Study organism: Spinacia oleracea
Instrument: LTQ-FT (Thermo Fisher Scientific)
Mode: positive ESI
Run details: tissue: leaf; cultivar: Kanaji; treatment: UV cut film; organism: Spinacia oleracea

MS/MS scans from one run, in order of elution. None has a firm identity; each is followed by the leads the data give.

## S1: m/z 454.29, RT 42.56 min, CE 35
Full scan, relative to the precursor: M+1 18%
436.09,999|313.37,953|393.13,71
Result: Tentative composition C21H45NO7P+. This scan alone may not settle the call.

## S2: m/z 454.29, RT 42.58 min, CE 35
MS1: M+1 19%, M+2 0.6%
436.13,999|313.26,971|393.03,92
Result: Tentative composition C21H45NO7P+. This scan alone may not settle the call.

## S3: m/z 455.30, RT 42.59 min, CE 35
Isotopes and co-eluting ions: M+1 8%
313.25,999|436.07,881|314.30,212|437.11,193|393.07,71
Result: Tentative composition C21H45NO7P+. The selected precursor is its M+1 isotope peak.

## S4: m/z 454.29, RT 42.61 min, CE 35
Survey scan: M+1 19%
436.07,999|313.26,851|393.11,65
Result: Tentative composition C21H45NO7P+. This scan alone may not settle the call.

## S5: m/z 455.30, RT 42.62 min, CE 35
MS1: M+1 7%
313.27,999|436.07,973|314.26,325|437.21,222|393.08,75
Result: Tentative composition C21H45NO7P+. The selected precursor is its M+1 isotope peak.

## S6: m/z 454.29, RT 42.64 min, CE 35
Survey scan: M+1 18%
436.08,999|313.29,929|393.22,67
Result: Tentative composition C21H45NO7P+. This scan alone may not settle the call.

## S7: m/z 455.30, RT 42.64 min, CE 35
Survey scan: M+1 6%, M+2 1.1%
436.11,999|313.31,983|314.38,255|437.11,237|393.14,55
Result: Tentative composition C21H45NO7P+. The selected precursor is its M+1 isotope peak.

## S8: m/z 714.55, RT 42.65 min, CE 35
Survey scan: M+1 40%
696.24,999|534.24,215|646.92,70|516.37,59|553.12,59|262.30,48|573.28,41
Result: Tentative composition C40H76NO9+. This spectrum alone may not be enough to confirm it.
